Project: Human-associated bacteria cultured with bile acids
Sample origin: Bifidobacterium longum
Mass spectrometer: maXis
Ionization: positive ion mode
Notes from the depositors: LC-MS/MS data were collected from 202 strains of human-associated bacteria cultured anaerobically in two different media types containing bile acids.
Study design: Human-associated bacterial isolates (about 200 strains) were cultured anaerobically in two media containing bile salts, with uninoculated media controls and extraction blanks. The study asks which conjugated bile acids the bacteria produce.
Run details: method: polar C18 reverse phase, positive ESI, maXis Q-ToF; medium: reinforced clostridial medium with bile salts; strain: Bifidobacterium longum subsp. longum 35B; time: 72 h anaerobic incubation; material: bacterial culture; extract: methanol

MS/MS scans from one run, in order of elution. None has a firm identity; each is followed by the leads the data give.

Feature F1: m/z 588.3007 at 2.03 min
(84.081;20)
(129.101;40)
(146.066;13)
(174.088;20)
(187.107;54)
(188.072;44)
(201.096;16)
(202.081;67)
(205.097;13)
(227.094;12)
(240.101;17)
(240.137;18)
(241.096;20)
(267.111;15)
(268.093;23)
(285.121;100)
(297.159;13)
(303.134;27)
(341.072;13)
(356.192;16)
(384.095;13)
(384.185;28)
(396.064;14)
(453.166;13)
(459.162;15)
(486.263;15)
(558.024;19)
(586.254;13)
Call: Best ion formula, uncertain: C24H42N7O10+. A better scan would help confirm this. Confidence 0.63.

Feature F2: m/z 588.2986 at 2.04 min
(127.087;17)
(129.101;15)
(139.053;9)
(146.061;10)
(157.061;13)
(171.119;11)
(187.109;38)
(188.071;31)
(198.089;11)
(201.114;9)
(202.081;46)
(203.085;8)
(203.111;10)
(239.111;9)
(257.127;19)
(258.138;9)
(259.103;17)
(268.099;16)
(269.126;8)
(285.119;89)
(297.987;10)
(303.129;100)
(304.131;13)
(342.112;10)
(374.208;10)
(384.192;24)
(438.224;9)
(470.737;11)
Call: C24H42N7O10+; most likely C24H41N7O10 as [M+H]+. No structure assigned. Likely class: Carboxylic acids and derivatives. A better scan would help confirm this. Confidence 0.89.

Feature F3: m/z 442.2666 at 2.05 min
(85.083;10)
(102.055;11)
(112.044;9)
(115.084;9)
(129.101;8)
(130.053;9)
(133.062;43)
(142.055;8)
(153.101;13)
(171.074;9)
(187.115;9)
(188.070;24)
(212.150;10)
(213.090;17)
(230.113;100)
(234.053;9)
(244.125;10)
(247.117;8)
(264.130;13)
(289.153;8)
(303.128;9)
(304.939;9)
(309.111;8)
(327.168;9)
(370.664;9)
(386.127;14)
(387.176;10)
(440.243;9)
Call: C20H36N5O6+; most likely C20H35N5O6 as [M+H]+. No structure assigned. A better scan would help confirm this. Confidence 0.92.
Possible structures for C20H35N5O6 [M+H]+ (probability): CC(C)CC(N)C(=O)NC(C(=O)N1CCCC1C(=O)NC(CC(N)=O)C(=O)O)C(C)C (in silico) 8%; CCC(C)C(N)C(=O)NC(C(=O)N1CCCC1C(=O)NC(CC(N)=O)C(=O)O)C(C)C (in silico) 5%; other 87%

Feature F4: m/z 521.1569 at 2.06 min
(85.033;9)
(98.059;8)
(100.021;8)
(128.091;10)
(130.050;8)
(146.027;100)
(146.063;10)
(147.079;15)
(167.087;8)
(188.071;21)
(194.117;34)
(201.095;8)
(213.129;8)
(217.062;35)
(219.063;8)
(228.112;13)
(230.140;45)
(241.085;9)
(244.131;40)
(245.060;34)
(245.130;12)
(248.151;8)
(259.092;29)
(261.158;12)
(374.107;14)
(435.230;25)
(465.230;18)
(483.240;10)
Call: Fragments: 217.062 C11H9N2O3+, 146.027 C5H8NO2S+. Best ion formula, uncertain: C19H29N4O11S+. Confidence 0.58.

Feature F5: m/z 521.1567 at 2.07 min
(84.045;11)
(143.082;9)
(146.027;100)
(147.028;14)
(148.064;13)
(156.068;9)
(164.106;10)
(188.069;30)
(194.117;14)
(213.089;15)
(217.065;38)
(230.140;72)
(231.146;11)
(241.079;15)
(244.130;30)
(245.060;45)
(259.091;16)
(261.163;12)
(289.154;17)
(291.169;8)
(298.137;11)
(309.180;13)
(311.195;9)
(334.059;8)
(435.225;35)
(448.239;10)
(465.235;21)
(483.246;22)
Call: Best ion formula, uncertain: C19H29N4O11S+. Confidence 0.58.

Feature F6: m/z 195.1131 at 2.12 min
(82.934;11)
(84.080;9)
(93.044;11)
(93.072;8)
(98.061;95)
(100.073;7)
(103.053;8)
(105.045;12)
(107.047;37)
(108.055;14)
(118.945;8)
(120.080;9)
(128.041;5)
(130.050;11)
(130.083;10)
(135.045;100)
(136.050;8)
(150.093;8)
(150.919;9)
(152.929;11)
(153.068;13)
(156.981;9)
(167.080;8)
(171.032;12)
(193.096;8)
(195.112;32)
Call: Ion formula C10H15N2O2+; adduct and structure open. A better scan would help confirm this.

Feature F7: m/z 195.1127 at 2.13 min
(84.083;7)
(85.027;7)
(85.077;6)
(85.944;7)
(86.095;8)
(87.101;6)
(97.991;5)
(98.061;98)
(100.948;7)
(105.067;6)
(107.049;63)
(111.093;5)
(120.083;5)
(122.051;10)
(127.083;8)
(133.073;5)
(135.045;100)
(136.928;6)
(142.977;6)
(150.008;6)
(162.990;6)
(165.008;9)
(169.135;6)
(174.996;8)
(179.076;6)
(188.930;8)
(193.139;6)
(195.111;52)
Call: Possibly a dimer of the ion at 98.061. Candidate ion formulas, none certain: C10H15N2O2+ (score 0.41, explains 49%). By mass alone: 111.093 C6H11N2+, 98.061 C5H8NO+, 86.095 C5H12N+, 85.077 C4H9N2+.

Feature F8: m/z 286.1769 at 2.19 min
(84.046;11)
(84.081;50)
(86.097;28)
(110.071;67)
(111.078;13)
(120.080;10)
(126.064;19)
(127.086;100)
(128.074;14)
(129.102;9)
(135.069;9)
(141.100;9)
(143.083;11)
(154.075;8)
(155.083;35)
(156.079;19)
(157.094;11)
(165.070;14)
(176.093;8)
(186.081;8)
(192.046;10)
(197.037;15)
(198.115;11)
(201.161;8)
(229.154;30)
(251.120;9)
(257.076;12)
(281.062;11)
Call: C13H24N3O4+; most likely C13H23N3O4 as [M+H]+. No structure assigned. A better scan would help confirm this. Confidence 0.88.

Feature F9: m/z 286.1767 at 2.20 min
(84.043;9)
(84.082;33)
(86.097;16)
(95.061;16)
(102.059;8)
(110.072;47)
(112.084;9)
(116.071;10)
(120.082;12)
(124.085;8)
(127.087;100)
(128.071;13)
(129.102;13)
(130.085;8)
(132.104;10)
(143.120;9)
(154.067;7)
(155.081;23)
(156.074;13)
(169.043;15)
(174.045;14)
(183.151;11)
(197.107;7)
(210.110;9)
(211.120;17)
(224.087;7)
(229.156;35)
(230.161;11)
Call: Fragment formulas: 155.081 C7H11N2O2+, 127.087 C6H11N2O+, 110.072 C5H8N3+, 86.097 C5H12N+. Best ion formula, uncertain: C13H24N3O4+. Confidence 0.59.
Possible structures for C13H23N3O4 [M+H]+ (probability): Gly-Pro-Leu, CC(C)CC(NC(=O)C1CCCN1C(=O)CN)C(=O)O 17%; other 83%

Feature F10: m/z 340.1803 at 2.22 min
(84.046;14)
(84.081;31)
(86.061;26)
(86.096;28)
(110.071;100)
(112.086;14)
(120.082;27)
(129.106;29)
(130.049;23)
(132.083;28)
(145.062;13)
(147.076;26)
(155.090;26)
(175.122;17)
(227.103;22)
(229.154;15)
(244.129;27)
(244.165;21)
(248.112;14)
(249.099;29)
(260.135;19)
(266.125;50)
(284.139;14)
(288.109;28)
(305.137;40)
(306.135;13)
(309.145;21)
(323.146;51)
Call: By mass alone: 147.076 C5H11N2O3+, 130.049 C5H8NO3+, 86.096 C5H12N+, 86.061 C4H8NO+, 84.081 C5H10N+. Commonly read as 86.096 (leucine or isoleucine immonium), 84.081 (lysine or pipecolate immonium), though other structures fit.

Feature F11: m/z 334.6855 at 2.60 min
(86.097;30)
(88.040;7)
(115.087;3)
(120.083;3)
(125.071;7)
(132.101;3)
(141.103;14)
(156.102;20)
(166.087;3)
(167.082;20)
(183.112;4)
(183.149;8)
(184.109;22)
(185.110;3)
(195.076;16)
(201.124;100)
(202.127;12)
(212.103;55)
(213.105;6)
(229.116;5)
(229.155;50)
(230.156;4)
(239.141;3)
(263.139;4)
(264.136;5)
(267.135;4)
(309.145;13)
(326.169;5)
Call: By mass alone: 125.071 C6H9N2O+, 88.040 C3H6NO2+, 86.097 C5H12N+. Commonly read as 86.097 (leucine or isoleucine immonium), though other structures fit.

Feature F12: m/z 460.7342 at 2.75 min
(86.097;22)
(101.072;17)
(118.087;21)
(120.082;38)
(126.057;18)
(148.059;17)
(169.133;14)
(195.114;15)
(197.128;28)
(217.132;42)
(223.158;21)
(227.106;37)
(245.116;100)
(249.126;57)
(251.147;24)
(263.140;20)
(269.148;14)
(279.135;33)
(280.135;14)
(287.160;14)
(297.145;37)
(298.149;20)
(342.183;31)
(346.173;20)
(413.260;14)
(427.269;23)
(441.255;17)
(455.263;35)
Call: By mass alone: 118.087 C5H12NO2+, 86.097 C5H12N+. Commonly read as 86.097 (leucine or isoleucine immonium), though other structures fit.

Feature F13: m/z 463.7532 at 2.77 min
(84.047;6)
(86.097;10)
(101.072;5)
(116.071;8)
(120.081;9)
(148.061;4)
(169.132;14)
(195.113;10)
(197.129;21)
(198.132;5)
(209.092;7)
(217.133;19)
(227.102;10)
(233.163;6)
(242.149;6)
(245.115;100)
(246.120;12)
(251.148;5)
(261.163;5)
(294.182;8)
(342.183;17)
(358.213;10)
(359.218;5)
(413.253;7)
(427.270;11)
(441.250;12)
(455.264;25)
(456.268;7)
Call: By mass alone: 120.081 C8H10N+, 116.071 C5H10NO2+, 86.097 C5H12N+.

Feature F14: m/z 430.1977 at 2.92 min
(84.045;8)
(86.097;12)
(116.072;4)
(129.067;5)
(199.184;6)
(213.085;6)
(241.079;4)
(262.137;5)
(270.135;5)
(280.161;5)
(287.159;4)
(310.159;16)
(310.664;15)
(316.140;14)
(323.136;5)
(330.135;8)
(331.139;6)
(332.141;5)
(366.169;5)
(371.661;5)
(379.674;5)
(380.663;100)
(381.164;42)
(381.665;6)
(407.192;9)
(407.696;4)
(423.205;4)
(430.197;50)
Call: By mass alone: 86.097 C5H12N+, 84.045 C4H6NO+.

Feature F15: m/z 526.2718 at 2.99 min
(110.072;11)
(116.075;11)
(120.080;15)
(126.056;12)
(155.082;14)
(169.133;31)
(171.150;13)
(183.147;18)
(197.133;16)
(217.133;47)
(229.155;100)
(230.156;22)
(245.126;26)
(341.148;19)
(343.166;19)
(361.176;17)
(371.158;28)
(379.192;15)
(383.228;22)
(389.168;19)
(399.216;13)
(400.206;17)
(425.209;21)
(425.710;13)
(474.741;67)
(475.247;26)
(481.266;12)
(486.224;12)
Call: By mass alone: 171.150 C9H19N2O+, 126.056 C6H8NO2+, 120.080 C8H10N+.

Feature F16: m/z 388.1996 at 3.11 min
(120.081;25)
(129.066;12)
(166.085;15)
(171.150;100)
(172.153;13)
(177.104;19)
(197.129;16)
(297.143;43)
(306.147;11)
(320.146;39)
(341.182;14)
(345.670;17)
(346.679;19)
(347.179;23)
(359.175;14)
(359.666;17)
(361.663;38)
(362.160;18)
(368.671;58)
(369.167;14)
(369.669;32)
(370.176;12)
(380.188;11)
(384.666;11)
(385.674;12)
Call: By mass alone: 129.066 C5H9N2O2+, 120.081 C8H10N+. Commonly read as 120.081 (phenylalanine immonium), though other structures fit.

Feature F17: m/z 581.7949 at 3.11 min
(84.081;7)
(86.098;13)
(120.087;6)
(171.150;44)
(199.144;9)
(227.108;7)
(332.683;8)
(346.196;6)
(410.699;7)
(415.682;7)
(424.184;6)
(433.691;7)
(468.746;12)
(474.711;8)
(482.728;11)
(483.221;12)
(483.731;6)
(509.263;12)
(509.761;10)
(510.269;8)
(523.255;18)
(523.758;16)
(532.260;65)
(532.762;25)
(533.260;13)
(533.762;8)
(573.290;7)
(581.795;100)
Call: By mass alone: 171.150 C9H19N2O+, 84.081 C5H10N+.

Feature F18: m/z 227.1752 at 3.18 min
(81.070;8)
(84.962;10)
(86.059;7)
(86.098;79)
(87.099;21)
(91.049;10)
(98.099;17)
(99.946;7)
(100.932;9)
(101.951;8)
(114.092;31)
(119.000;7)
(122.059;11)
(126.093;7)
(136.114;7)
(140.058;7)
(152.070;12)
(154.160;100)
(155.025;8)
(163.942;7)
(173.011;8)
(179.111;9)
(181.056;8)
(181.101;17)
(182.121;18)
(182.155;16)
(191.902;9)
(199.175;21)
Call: C12H23N2O2+; most likely C12H22N2O2 as [M+H]+. No structure assigned.

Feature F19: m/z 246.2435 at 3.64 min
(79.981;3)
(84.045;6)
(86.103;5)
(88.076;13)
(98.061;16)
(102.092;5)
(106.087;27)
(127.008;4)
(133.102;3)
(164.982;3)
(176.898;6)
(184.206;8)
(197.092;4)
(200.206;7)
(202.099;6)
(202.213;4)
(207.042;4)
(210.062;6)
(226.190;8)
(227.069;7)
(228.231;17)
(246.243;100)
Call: Fragments: 228.231 C14H30NO+, 184.206 C12H26N+, 88.076 C4H10NO+. C14H32NO2+; most likely C14H31NO2 as [M+H]+. No structure assigned.
